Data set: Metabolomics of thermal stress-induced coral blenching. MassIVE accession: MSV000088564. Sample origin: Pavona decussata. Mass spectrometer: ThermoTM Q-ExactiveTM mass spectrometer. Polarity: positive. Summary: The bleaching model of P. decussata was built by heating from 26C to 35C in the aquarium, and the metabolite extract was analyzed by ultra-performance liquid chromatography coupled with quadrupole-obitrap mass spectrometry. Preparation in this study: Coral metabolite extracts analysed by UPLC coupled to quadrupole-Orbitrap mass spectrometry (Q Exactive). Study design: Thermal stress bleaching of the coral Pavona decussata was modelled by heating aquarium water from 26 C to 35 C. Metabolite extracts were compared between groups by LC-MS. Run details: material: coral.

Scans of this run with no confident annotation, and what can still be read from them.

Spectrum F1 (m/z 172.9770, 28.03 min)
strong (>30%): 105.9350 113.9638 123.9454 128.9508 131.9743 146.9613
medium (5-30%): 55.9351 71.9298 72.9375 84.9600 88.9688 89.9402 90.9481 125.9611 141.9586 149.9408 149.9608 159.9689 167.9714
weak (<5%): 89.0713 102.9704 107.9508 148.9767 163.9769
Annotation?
Likely inorganic or metal-containing ion.

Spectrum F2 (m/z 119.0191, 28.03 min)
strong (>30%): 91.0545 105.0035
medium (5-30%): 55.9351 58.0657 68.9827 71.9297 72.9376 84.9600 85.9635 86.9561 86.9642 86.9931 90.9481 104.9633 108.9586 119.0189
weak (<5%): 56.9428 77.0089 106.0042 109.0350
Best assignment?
Reads as magnesium adduct ion (MgC2H7O4+).

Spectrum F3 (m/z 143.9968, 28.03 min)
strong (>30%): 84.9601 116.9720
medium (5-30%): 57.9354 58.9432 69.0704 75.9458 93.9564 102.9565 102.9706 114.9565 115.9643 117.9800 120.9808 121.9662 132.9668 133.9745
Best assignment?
Likely inorganic or metal-containing ion.

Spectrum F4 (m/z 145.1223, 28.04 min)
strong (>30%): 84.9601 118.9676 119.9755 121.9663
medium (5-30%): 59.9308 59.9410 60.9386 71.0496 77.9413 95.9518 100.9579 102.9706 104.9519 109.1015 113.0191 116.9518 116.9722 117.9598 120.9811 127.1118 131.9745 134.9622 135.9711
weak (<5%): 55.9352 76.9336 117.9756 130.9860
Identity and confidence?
Likely formula C8H16O2 ([M+H]+, ion C8H17O2+). Much of the strong signal is not assigned to this ion.

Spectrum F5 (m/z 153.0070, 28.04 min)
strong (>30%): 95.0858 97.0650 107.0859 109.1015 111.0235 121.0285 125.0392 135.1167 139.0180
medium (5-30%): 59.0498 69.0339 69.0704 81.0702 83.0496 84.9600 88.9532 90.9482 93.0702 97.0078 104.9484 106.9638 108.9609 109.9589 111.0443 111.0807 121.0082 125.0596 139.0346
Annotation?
No formula scored well. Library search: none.

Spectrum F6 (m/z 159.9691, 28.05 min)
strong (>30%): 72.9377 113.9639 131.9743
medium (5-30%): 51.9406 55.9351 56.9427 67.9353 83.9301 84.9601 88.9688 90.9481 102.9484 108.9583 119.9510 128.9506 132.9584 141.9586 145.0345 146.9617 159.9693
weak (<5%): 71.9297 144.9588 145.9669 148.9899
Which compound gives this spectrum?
Likely inorganic or metal-containing ion.

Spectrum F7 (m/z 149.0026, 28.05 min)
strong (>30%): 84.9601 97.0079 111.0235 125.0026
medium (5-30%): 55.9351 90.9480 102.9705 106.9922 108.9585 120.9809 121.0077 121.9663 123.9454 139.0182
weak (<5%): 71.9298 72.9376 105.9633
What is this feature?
Reads as calcium adduct ion (CaC5H5N2O+).

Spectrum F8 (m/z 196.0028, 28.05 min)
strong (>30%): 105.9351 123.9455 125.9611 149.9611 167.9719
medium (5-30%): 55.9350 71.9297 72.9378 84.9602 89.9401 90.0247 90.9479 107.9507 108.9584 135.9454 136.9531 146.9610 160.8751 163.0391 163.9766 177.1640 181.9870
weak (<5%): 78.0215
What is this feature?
Likely inorganic or metal-containing ion.

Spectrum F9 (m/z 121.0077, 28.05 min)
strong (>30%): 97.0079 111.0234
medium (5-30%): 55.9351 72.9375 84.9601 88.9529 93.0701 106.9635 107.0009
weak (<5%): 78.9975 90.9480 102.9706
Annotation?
Reads as calcium adduct ion (CaC4H5N2+).

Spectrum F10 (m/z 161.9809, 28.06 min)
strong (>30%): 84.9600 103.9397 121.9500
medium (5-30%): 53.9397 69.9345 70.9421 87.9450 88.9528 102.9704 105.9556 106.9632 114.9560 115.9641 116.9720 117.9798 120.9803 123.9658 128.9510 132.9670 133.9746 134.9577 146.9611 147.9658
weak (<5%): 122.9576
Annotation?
Likely inorganic or metal-containing ion.

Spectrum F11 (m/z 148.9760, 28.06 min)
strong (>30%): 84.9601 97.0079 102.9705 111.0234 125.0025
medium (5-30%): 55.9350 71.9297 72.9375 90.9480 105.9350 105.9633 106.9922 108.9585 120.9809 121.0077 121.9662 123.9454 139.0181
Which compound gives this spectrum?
Mass differences fit HCN to 121.9662, CO to 120.9809, CH2O2 to 102.9705, CH2O2 + H2O to 84.9601. No formula scored well. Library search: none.

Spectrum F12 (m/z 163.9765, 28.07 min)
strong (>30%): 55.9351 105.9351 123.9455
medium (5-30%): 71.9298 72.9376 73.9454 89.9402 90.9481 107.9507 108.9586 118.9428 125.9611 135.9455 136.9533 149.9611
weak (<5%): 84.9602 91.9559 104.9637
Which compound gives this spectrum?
Likely inorganic or metal-containing ion.

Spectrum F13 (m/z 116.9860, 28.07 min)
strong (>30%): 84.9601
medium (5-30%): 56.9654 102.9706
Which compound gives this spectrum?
Likely inorganic or metal-containing ion.

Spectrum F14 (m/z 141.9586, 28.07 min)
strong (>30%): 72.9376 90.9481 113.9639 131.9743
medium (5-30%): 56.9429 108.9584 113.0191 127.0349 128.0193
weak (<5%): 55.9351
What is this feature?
Reads as iron adduct ion (FeC3H4NO2+).

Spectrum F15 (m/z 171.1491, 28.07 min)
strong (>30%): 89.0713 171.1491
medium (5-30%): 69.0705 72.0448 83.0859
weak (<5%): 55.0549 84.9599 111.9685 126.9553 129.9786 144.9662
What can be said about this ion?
Tentatively 3-Cyclohexyl-1,1-dimethylurea, CN(C)C(=O)NC1CCCCC1 (C9H18N2O, [M+H]+).
Ranked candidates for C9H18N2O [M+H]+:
  3-Cyclohexyl-1,1-dimethylurea, CN(C)C(=O)NC1CCCCC1 (0.62)
  something else (0.38)
Assigned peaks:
  171.1491 = C9H19N2O+ precursor
  89.0713 = C3H9N2O+
  83.0859 = C6H11+
  72.0448 = C3H6NO+
  69.0705 = C5H9+
  55.0549 = C4H7+

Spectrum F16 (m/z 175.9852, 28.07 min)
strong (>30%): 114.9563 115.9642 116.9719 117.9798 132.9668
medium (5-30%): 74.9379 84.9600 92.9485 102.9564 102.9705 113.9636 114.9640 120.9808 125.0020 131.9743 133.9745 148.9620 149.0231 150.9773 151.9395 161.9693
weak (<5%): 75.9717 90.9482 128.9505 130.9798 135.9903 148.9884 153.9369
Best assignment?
Likely inorganic or metal-containing ion.

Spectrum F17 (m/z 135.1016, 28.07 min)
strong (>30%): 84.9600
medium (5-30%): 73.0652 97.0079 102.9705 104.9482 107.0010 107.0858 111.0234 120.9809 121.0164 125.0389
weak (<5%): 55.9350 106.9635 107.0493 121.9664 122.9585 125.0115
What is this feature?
Likely formula C6H14O3 ([M+H]+, ion C6H15O3+). Much of the strong signal is not assigned to this ion.

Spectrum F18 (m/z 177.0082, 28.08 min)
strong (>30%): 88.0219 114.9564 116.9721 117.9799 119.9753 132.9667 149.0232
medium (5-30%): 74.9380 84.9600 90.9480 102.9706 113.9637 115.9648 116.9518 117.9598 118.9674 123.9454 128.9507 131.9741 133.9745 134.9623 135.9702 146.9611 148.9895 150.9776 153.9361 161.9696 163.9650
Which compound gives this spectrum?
Likely inorganic or metal-containing ion.

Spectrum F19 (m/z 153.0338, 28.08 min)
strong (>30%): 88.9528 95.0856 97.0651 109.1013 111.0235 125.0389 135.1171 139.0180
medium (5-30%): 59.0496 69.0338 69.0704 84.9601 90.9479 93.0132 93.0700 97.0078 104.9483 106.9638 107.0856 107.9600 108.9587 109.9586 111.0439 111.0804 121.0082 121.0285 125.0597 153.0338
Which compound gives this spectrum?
Mass differences fit CO to 125.0389, C2H2O to 111.0235. Small ions: 59.0496 C3H7O+. No formula scored well. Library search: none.
